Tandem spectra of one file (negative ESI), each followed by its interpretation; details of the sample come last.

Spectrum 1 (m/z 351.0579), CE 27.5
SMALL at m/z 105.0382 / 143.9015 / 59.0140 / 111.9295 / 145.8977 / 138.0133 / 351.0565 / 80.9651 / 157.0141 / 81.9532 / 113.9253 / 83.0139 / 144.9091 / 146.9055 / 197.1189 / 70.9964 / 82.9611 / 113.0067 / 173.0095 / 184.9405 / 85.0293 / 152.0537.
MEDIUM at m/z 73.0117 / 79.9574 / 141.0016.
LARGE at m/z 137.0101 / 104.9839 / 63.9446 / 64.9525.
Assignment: Candidate ion formulas, none certain: C13H19O7S2- (85% of fragment height). The first would be C13H20O7S2 as [M-H]-. Assuming C13H19O7S2-: fragments: 141.0016 C6H5O2S-, 105.0382 C4H9OS-, 73.0117 C3H5S-, 64.9525 HS2-. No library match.

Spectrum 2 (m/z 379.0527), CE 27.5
SMALL at m/z 99.0087 [C4H3O3-] / 142.9987 [C5H3O5-] / 143.0460 / 79.9573 / 306.0768 / 71.0138 / 141.0022 / 245.0123 / 124.9558 / 63.9447 / 96.9601 / 175.0244 / 78.9682 / 174.0160 / 115.0034 / 254.0792 / 272.0883 / 112.9947 / 347.0350 / 247.0283 / 85.0294.
MEDIUM at m/z 173.0089 [C6H5O6-] / 112.9880 [C4HO4-] / 73.0117 [C3H5S-] / 128.0352.
LARGE at m/z 59.0138 [C2H3O2-] / 104.9838.
Assignment: Tentative composition C14H19O8S2-. (p = 0.59).

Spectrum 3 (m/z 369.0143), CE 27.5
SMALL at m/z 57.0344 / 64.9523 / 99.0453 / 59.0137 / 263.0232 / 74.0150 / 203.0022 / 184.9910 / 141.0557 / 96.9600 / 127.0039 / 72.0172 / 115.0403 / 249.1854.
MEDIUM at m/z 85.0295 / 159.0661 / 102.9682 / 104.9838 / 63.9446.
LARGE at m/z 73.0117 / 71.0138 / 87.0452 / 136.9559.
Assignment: Small ions: 87.0452 C4H7O2-, 85.0295 C4H5O2-, 71.0138 C3H3O2-. Candidate ion formulas, none certain: C15H14ClN2O3S2- (81% of fragment height). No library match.

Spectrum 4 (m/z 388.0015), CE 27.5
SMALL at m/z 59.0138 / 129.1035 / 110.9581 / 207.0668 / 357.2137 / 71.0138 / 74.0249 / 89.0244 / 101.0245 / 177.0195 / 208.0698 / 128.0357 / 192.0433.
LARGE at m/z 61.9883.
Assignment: Candidate ion formulas, none certain: C10H14NO11S2- (80% of fragment height). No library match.

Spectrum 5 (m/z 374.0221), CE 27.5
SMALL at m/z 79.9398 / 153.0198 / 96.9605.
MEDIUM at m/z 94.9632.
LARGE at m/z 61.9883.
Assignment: Candidate ion formulas, none certain: C10H16NO10S2- (100% of fragment height); C13H13ClN3O6S- (71% of fragment height). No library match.

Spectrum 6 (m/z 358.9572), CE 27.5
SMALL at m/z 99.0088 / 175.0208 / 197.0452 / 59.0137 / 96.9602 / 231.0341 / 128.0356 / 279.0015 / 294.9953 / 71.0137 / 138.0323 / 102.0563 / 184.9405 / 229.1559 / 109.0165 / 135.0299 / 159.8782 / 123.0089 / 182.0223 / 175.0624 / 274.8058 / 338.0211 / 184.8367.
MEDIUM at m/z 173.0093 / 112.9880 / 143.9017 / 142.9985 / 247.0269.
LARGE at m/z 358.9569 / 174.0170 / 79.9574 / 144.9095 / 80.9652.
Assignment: Small ions: 173.0093 C6H5O6-, 142.9985 C5H3O5-, 99.0088 C4H3O3-. No formula scored well. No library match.

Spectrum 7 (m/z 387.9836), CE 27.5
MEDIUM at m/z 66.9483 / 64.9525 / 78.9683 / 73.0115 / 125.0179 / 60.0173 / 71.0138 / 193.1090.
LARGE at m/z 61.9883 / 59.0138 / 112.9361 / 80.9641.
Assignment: Small ions: 71.0138 C3H3O2-, 59.0138 C2H3O2-. No formula scored well. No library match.

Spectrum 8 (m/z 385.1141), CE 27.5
SMALL at m/z 247.0608 [C13H11O5- loss of C4H10O5] / 181.0870 [C10H13O3-] / 385.1136 [precursor] / 101.0242 [C4H5O3-] / 265.0717 / 113.0246 / 147.0091 / 136.0530 / 176.0069 / 85.0296 / 95.9347 / 180.0786 / 325.0925 / 153.0921 / 179.0718 / 119.0349 / 151.0768 / 221.0819 / 224.0640 / 152.0842 / 165.0192 / 189.0194 / 61.9884 / 152.0716.
MEDIUM at m/z 223.0610 [C11H11O5- loss of C6H10O5] / 59.0138 [C2H3O2-] / 71.0138 [C3H3O2-] / 206.0539 / 164.0479 / 89.0244 [C3H5O3-] / 149.0244 [C8H5O3-] / 119.0141 / 191.0306.
LARGE at m/z 205.0505 [C11H9O4- loss of C6H12O6] / 190.0271 [C10H6O4-•] / 175.0036.
Assignment: Ion C17H21O10-, likely [M-H]- of C17H22O10; structure open. (p = 0.99).
Chance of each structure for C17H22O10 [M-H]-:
  Sinapoylhexoside, COc1cc(C=CC(=O)OC2OC(CO)C(O)C(O)C2O)cc(OC)c1O: 8%
  COc1cc(C=CC(=O)OC2C(CO)OC(O)C(O)C2O)cc(OC)c1O: 3%
  COc1cc(C=CC(=O)OC2C(O)OC(CO)C(O)C2O)cc(OC)c1O (in silico): 3%
  other: 86%

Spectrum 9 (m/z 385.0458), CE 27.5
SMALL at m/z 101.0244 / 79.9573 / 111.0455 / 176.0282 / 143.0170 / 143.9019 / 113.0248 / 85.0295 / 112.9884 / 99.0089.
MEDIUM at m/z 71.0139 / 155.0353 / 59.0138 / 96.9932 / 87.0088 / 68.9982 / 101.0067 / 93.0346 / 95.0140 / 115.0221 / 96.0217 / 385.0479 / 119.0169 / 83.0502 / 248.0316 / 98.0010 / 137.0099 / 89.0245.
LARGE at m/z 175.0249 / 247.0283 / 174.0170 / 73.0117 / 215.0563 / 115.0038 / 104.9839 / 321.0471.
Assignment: Candidate ion formulas, none certain: C13H13N4O8S- (90% of fragment height). The first would be C13H14N4O8S as [M-H]-. Assuming C13H13N4O8S-: fragments: 247.0283 C9H11O6S-, 215.0563 C9H11O6-, 175.0249 C6H7O6-, 155.0353 C7H7O4-, 143.0170 C6H7O2S-, 119.0169 C4H7O2S-, 115.0221 C5H7OS-, 115.0038 C4H3O4-, 113.0248 C5H5O3-, 111.0455 C6H7O2-, 104.9839 C2HO5-, 101.0244 C4H5O3-, 101.0067 C4H5OS-, 96.9932 C4HO3-, 95.0140 C5H3O2-, 93.0346 C6H5O-, 89.0245 C3H5O3-, 87.0088 C3H3O3-, 83.0502 C5H7O-, 73.0117 C3H5S-, 71.0139 C3H3O2-, 68.9982 C3HO2-, 59.0138 C2H3O2-. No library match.

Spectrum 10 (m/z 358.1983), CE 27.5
SMALL at m/z 59.0139 [C2H3O2-] / 204.0903 / 341.1892 / 233.1658 / 71.0138 / 139.0877 / 114.0195 / 131.0905 / 109.0170 / 209.0935 / 227.1046 / 168.1033 / 253.1926 / 70.0297 / 161.0349 / 82.0299 / 101.0241 / 165.1035.
MEDIUM at m/z 138.0925 [C8H12NO-] / 358.1971 [precursor] / 98.0247 [C4H4NO2-] / 235.1816 [C14H23N2O- loss of C2H5NO5] / 243.1712 [C12H23N2O3- loss of C4H5NO3] / 324.1642 / 261.1603 [C15H21N2O2- loss of CH7NO4] / 96.0090 [C4H2NO2-] / 225.1600 / 279.1710 [C15H23N2O3- loss of CH5NO3] / 199.1820 [C11H23N2O- loss of C5H5NO5] / 140.0720 [C7H10NO2-] / 81.0220 / 113.0357 [C4H5N2O2-].
LARGE at m/z 323.1610 [C16H23N2O5- loss of H2O + NH3] / 130.0874 [C6H12NO2-] / 340.1874 [C16H26N3O5- loss of H2O] / 166.0872 [C9H12NO2- loss of C7H16N2O4].
Assignment: Tentatively Asp-Ile-Leu, CCC(C)C(NC(=O)C(N)CC(=O)O)C(=O)NC(CC(C)C)C(=O)O or a related isomer (C16H29N3O6, [M-H]-). (p = 0.51).
Chance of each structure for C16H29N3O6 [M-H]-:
  Asp-Ile-Leu, CCC(C)C(NC(=O)C(N)CC(=O)O)C(=O)NC(CC(C)C)C(=O)O: 8%
  Asp-Ile-Ile, CCC(C)C(NC(=O)C(NC(=O)C(N)CC(=O)O)C(C)CC)C(=O)O: 6%
  Asp-Leu-Ile, CCC(C)C(NC(=O)C(CC(C)C)NC(=O)C(N)CC(=O)O)C(=O)O: 6%
  other: 80%

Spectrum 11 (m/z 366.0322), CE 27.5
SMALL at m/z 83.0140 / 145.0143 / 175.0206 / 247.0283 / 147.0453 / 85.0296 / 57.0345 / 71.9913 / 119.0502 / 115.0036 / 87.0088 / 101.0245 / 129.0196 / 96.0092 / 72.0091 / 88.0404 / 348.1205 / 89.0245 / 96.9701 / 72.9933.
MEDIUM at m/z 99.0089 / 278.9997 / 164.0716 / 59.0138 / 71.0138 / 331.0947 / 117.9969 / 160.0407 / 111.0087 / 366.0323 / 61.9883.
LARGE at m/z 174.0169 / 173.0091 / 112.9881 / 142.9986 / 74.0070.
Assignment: Small ions: 142.9986 C5H3O5-, 111.0087 C5H3O3-, 99.0089 C4H3O3-, 71.0138 C3H3O2-, 59.0138 C2H3O2-. Candidate ion formulas, none certain: C12H16NO8S2- (90% of fragment height); C11H12NO13- (81% of fragment height). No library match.

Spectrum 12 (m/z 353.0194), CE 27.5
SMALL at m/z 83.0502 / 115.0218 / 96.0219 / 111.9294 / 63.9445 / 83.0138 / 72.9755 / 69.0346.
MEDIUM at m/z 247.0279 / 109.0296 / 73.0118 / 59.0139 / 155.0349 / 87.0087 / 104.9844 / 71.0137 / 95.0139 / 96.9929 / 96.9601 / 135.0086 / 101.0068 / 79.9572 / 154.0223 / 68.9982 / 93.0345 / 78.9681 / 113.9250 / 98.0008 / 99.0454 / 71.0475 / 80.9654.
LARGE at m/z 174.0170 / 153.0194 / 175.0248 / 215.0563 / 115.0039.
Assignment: Small ions: 115.0039 C4H3O4-, 109.0296 C6H5O2-, 99.0454 C5H7O2-, 95.0139 C5H3O2-, 93.0345 C6H5O-, 87.0087 C3H3O3-, 71.0137 C3H3O2-, 59.0139 C2H3O2-. No formula scored well. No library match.

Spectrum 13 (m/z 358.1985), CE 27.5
SMALL at m/z 59.0137 [C2H3O2-] / 131.0904 / 227.1037 / 114.0195 / 168.1034 / 108.0818 / 167.0911 / 71.0137 / 233.1647 / 165.1029 / 82.0298 / 183.1140 / 116.0717.
MEDIUM at m/z 138.0926 [C8H12NO-] / 358.1953 [precursor] / 98.0248 [C4H4NO2-] / 109.0169 [C5H3NO2-•] / 210.0771 [C10H12NO4- loss of C6H16N2O2] / 129.1036 [C6H13N2O-] / 235.1811 [C14H23N2O- loss of C2H5NO5] / 113.0357 [C4H5N2O2-] / 324.1648 / 96.0093 [C4H2NO2-] / 279.1706 / 81.0219 / 199.1810 [C11H23N2O- loss of C5H5NO5] / 261.1610 [C15H21N2O2- loss of CH7NO4] / 140.0714 [C7H10NO2-] / 328.1264 / 243.1704 / 341.1892 / 225.1603 [C12H21N2O2- loss of C4H7NO4].
LARGE at m/z 323.1612 [C16H23N2O5- loss of H2O + NH3] / 130.0875 [C6H12NO2-] / 340.1877 [C16H26N3O5- loss of H2O] / 166.0873 [C9H12NO2- loss of C7H16N2O4].
Assignment: Tentatively Asp-Ile-Leu, CCC(C)C(NC(=O)C(N)CC(=O)O)C(=O)NC(CC(C)C)C(=O)O or a related isomer (C16H29N3O6, [M-H]-). Likely class: Polypeptides. (p = 0.50).
Chance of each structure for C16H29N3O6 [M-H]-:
  Asp-Ile-Leu, CCC(C)C(NC(=O)C(N)CC(=O)O)C(=O)NC(CC(C)C)C(=O)O: 8%
  Asp-Ile-Ile, CCC(C)C(NC(=O)C(NC(=O)C(N)CC(=O)O)C(C)CC)C(=O)O: 6%
  Asp-Leu-Ile, CCC(C)C(NC(=O)C(CC(C)C)NC(=O)C(N)CC(=O)O)C(=O)O: 6%
  other: 80%

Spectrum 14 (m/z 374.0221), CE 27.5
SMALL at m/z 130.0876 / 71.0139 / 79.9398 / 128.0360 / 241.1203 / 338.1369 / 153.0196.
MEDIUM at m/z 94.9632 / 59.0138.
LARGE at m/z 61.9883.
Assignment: Candidate ion formulas, none certain: C10H16NO10S2- (87% of fragment height); C13H13ClN3O6S- (69% of fragment height). Assuming C10H16NO10S2-: peaks explained: 94.9632 CH3OS2-, 59.0138 C2H3O2-. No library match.

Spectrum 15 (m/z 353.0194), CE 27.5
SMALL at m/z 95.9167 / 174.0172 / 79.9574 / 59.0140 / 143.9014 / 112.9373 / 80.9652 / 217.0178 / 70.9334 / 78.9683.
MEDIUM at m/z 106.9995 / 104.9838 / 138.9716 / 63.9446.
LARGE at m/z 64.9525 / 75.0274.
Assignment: Candidate ion formulas, none certain: C15H14ClN2O2S2- (68% of fragment height). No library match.

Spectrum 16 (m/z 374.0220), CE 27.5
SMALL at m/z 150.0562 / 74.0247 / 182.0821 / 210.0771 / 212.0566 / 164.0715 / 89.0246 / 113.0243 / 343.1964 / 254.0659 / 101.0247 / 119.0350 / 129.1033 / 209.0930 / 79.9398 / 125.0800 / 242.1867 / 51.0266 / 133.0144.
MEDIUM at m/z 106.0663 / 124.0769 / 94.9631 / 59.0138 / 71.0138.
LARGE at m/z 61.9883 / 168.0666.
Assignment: Candidate ion formulas, none certain: C10H16NO10S2- (89% of fragment height); C13H13ClN3O6S- (89% of fragment height). Assuming C10H16NO10S2-: peaks explained: 168.0666 C8H10NO3-, 150.0562 C8H8NO2-, 124.0769 C7H10NO-, 106.0663 C7H8N-, 94.9631 CH3OS2-, 74.0247 C2H4NO2-, 71.0138 C3H3O2-, 59.0138 C2H3O2-. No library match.

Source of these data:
Source given for the study: Allium macrostemon
Acquired on: Q Exactive
Dataset: Reference metabolome of Allium macrostemon, several tissues, redundant spectra removed
